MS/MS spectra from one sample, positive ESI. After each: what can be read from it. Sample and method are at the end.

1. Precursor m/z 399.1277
strong, >15% | 399.1269 [C17H20N4NaO6+ precursor]
weak, <15% | 110.0715 [C5H8N3+] 279.0841 [C12H16NaO6+] 201.1239 [C9H17N2O3+] 156.0767 [C6H10N3O2+] 129.1031 [C6H13N2O+] 86.0964 [C5H12N+] 84.0808 [C5H10N+] 70.0652 [C4H8N+] 356.1238 103.0388 [C4H7O3+] 88.0384 84.0447 [C4H6NO+] 265.0712 [C13H13O6+] 141.1024 [C7H13N2O+] 382.1014 [C17H17N3NaO6+ (NH3 lost)] 71.0858 [C5H11+]
Call: [M+Na]+ of C17H20N4O6; best candidate, uncertain: Riboflavin, Cc1cc2nc3c(=O)[nH]c(=O)nc-3n(CC(O)C(O)C(O)CO)c2cc1C. Likely class: Pteridines and derivatives. A better scan would help confirm this. Confidence 0.63. The spectrum may be mixed. Eluted at 416 s. CE 32.
Chance of each structure for C17H20N4O6 [M+Na]+: Riboflavin, Cc1cc2nc3c(=O)[nH]c(=O)nc-3n(CC(O)C(O)C(O)CO)c2cc1C, p=0.63 | Cc1cc2nc(-c3nnco3)c(=O)n(CC(O)C(O)C(O)CO)c2cc1C, p=0.10 | Cc1cc(CC(O)C(O)C(O)CO)c2nc3[nH]c(=O)[nH]c(=O)c3nc2c1C, p=0.09 | not listed, p=0.18

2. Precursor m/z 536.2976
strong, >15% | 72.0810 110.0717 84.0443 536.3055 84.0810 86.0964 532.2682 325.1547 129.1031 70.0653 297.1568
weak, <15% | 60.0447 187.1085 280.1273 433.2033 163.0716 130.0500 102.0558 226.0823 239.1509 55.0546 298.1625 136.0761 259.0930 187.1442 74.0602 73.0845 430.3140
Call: By mass alone: 136.0761 C8H10NO+, 130.0500 C5H8NO3+, 110.0717 C5H8N3+, 86.0964 C5H12N+, 84.0810 C5H10N+, 84.0443 C4H6NO+, 74.0602 C3H8NO+, 72.0810 C4H10N+, 70.0653 C4H8N+, 60.0447 C2H6NO+, 55.0546 C4H7+. Possible markers: 110.0717 (histidine immonium), 86.0964 (leucine or isoleucine immonium), 84.0810 (lysine or pipecolate immonium). The spectrum may be mixed. Eluted at 416 s. CE 32.

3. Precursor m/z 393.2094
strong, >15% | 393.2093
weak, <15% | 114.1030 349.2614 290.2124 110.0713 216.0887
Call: Composition C16H34NaO9+; not identified further. This ion alone may not settle the call. Eluted at 419 s. CE 32.

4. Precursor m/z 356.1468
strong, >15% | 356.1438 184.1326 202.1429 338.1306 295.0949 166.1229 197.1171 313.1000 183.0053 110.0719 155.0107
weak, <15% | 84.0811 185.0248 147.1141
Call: By mass alone: 166.1229 C10H16NO+, 84.0811 C5H10N+. Possible markers: 84.0811 (lysine or pipecolate immonium). Eluted at 419 s. CE 32.

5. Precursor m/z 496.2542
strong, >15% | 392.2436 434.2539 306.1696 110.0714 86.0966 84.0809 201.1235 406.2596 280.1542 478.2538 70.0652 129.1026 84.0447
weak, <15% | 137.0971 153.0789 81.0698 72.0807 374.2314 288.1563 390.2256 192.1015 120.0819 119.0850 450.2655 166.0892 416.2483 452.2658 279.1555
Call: By mass alone: 129.1026 C6H13N2O+, 110.0714 C5H8N3+, 86.0966 C5H12N+, 84.0809 C5H10N+, 84.0447 C4H6NO+, 81.0698 C6H9+, 72.0807 C4H10N+, 70.0652 C4H8N+. Possible markers: 110.0714 (histidine immonium), 86.0966 (leucine or isoleucine immonium), 84.0809 (lysine or pipecolate immonium). Eluted at 422 s. CE 32.

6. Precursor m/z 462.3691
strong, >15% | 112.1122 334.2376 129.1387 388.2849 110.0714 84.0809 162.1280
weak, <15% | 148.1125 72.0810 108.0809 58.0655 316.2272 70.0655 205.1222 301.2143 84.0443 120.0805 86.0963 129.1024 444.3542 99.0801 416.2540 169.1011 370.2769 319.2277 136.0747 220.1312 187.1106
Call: Tentative formulas, best first: C27H48N3O3+ 0.87. If right, neutral C27H47N3O3, [M+H]+. Under C27H48N3O3+: fragments: 388.2849 C24H38NO3+, 334.2376 C20H32NO3+, 316.2272 C20H30NO2+, 205.1222 C13H17O2+, 162.1280 C11H16N+, 148.1125 C10H14N+, 129.1387 C7H17N2+, 112.1122 C7H14N+, 110.0714 C5H8N3+, 108.0809 C7H10N+, 84.0809 C5H10N+, 72.0810 C4H10N+, 70.0655 C4H8N+, 58.0655 C3H8N+. Eluted at 422 s. CE 32.

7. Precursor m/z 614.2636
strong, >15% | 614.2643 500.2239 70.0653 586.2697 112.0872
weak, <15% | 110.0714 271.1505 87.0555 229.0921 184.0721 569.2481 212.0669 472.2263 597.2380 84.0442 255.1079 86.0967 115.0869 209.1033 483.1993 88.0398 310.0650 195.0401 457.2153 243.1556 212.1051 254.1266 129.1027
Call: Neutral losses: NH3 to 597.2380, CO to 586.2697. By mass alone: 129.1027 C6H13N2O+, 115.0869 C5H11N2O+, 112.0872 C5H10N3+, 110.0714 C5H8N3+, 88.0398 C3H6NO2+, 87.0555 C3H7N2O+, 86.0967 C5H12N+, 84.0442 C4H6NO+, 70.0653 C4H8N+. Possible markers: 110.0714 (histidine immonium), 84.0442 (glutamate or glutamine fragment), 70.0653 (proline immonium). Eluted at 424 s. CE 32.

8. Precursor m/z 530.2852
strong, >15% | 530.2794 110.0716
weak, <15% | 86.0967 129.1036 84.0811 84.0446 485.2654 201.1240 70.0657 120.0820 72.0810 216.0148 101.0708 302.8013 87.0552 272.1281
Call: Neutral losses: CH3NO to 485.2654. By mass alone: 110.0716 C5H8N3+, 101.0708 C4H9N2O+, 87.0552 C3H7N2O+, 86.0967 C5H12N+, 84.0811 C5H10N+, 84.0446 C4H6NO+, 72.0810 C4H10N+, 70.0657 C4H8N+. Possible markers: 110.0716 (histidine immonium), 86.0967 (leucine or isoleucine immonium), 84.0811 (lysine or pipecolate immonium). Eluted at 424 s. CE 32.

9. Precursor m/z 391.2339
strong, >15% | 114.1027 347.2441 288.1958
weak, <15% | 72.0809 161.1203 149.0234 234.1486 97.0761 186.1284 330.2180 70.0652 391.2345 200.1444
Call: Tentative formulas, best first: C20H31N4O4+ 0.86. If right, neutral C20H30N4O4, [M+H]+. Under C20H31N4O4+: peaks explained: 347.2441 C19H31N4O2+, 330.2180 C19H28N3O2+, 288.1958 C18H26NO2+, 234.1486 C14H20NO2+, 186.1284 C13H16N+, 149.0234 C8H5O3+, 114.1027 C5H12N3+, 97.0761 C5H9N2+, 72.0809 C4H10N+. Neutral losses: CO2 to 347.2441. Eluted at 427 s. CE 32.

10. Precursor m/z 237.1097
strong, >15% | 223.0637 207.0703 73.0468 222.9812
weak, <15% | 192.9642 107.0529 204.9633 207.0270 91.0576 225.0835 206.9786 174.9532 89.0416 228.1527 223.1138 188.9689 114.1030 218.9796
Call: Likely siloxane background ion. Confidence 0.95. The spectrum may be mixed. Eluted at 427 s. CE 32.

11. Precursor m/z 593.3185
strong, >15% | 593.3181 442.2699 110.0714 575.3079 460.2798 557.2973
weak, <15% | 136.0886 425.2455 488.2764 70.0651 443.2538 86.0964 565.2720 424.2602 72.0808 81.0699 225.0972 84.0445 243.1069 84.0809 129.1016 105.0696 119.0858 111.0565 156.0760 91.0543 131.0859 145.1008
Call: Tentative formulas, best first: C29H45N4O9+ 0.59. If right, neutral C29H44N4O9, [M+H]+. Under C29H45N4O9+: main product ions: 575.3079 C29H43N4O8+, 557.2973 C29H41N4O7+, 488.2764 C26H38N3O6+, 460.2798 C25H38N3O5+, 443.2538 C25H35N2O5+, 442.2699 C25H36N3O4+, 424.2602 C25H34N3O3+, 243.1069 C8H19O8+, 225.0972 C8H17O7+, 156.0760 C6H10N3O2+, 129.1016 C6H13N2O+, 119.0858 C9H11+, 110.0714 C5H8N3+, 105.0696 C8H9+, 86.0964 C5H12N+, 84.0809 C5H10N+, 84.0445 C4H6NO+, 81.0699 C6H9+, 72.0808 C4H10N+, 70.0651 C4H8N+. Neutral losses: H2O to 575.3079, 2 H2O to 557.2973. Eluted at 428 s. CE 32.

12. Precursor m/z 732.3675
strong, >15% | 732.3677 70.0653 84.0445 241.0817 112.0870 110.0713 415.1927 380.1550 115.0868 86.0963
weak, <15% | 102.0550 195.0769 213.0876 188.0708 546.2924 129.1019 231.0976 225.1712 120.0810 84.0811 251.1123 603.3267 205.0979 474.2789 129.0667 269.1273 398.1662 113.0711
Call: By mass alone: 120.0810 C8H10N+, 115.0868 C5H11N2O+, 113.0711 C5H9N2O+, 112.0870 C5H10N3+, 110.0713 C5H8N3+, 102.0550 C4H8NO2+, 86.0963 C5H12N+, 84.0811 C5H10N+, 84.0445 C4H6NO+, 70.0653 C4H8N+. Possible markers: 120.0810 (phenylalanine immonium), 110.0713 (histidine immonium), 86.0963 (leucine or isoleucine immonium). The spectrum may be mixed. Eluted at 428 s. CE 32.

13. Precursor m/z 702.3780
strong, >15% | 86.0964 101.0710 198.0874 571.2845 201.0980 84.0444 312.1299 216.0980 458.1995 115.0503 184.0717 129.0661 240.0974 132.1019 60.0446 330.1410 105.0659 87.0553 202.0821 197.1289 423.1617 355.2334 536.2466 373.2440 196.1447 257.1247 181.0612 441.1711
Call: Tentative formulas, best first: C28H56N5O15+ 0.20. By mass alone: 132.1019 C6H14NO2+, 129.0661 C5H9N2O2+, 115.0503 C4H7N2O2+, 105.0659 C3H9N2O2+, 101.0710 C4H9N2O+, 87.0553 C3H7N2O+, 86.0964 C5H12N+, 84.0444 C4H6NO+, 60.0446 C2H6NO+. Possible markers: 84.0444 (glutamate or glutamine fragment). Eluted at 429 s. CE 32.

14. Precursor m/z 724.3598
strong, >15% | 724.3610 [C29H51N9NaO11+ precursor] 611.2748 [C23H40N8NaO10+] 498.1905 [C14H28N9O11+] 370.1329 324.1279
weak, <15% | 452.1886 110.0714 [C5H8N3+] 352.1217 565.2684 453.1700 369.1487 480.1810 297.1167 242.0753 86.0964 [C5H12N+] 84.0810 [C5H10N+] 129.1025 [C6H13N2O+] 306.1188 70.0654 [C4H8N+] 224.0638 593.2657 [C23H38N8NaO9+] 353.1082 84.0445 [C4H6NO+] 241.0920 294.1186 196.0709 340.1284 468.1821 [C16H27N7NaO8+]
Call: C29H51N9NaO11+; most likely C29H51N9O11 as [M+Na]+. No structure assigned. This ion alone may not settle the call. Confidence 0.88. Eluted at 430 s. CE 32.

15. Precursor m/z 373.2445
strong, >15% | 86.0965 [C5H12N+] 132.1020 [C6H14NO2+] 196.1446 [C10H18N3O+] 197.1286 [C10H17N2O2+] 355.2338 [C17H31N4O4+ (H2O lost)] 214.1549 [C10H20N3O2+] 224.1394 [C11H18N3O2+] 83.0604 [C4H7N2+] 84.0444 [C4H6NO+] 242.1499 [C11H20N3O3+] 129.0660 [C5H9N2O2+]
weak, <15% | 225.1231 [C11H17N2O3+] 101.0709 [C4H9N2O+] 141.0662 [C6H9N2O2+] 169.1334 [C9H17N2O+] 245.1861 [C12H25N2O3+] 152.1070 [C9H14NO+] 356.2188 [C17H30N3O5+ (NH3 lost)] 113.0716 338.2079
Call: [M+H]+ of C17H32N4O5; a weak lead is Gln-Leu-Ile, CCC(C)C(NC(=O)C(CC(C)C)NC(=O)C(N)CCC(N)=O)C(=O)O or something close to it. Likely class: Carboxylic acids and derivatives. Confidence 0.52. The spectrum may be mixed. Eluted at 430 s. CE 32.
Chance of each structure for C17H32N4O5 [M+H]+: Gln-Ile-Leu, CCC(C)C(NC(=O)C(N)CCC(N)=O)C(=O)NC(CC(C)C)C(=O)O, p=0.13 | Gln-Leu-Leu, CC(C)CC(NC(=O)C(CC(C)C)NC(=O)C(N)CCC(N)=O)C(=O)O, p=0.12 | Gln-Leu-Ile, CCC(C)C(NC(=O)C(CC(C)C)NC(=O)C(N)CCC(N)=O)C(=O)O, p=0.08 | Gln-Ile-Ile, CCC(C)C(NC(=O)C(NC(=O)C(N)CCC(N)=O)C(C)CC)C(=O)O, p=0.06 | not listed, p=0.61

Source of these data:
Sample origin: Homo sapiens
Mass spectrometer: Thermo Q Exactive HF-X Orbitrap
Sample metadata: clinical group: low semen quality; birth outcome: Live birth; material: seminal plasma; chromatography: Reversed phase; Acquity UPLC HSS T3 C18 (100 x 2.1mm, 1.8um); seminal quality: LSQ
Title: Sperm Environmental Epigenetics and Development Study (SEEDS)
